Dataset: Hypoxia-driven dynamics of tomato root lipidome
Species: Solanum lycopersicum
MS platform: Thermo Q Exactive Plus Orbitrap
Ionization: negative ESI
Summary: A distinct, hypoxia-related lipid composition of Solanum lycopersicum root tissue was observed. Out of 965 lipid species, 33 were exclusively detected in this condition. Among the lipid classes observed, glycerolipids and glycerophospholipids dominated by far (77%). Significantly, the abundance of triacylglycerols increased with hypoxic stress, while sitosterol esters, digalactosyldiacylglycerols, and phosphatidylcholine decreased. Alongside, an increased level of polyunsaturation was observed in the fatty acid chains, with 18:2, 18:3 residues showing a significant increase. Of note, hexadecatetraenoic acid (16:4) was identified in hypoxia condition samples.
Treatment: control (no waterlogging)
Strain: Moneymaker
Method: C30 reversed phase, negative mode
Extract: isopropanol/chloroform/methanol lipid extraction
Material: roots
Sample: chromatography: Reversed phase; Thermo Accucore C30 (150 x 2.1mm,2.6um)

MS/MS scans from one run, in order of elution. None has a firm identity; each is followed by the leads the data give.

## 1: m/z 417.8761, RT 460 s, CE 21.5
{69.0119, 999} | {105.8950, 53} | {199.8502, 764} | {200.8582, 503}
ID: Likely inorganic or metal-containing ion.

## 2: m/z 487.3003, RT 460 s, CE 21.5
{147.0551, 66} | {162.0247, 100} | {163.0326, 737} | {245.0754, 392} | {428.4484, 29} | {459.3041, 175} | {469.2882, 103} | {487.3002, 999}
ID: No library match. No confident formula. Precursor loses H2O to 469.2882, CO to 459.3041.

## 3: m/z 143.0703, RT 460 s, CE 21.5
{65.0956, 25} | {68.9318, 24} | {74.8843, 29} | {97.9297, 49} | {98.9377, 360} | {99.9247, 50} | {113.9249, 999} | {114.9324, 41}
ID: Likely inorganic or metal-containing ion. The spectrum may be mixed.
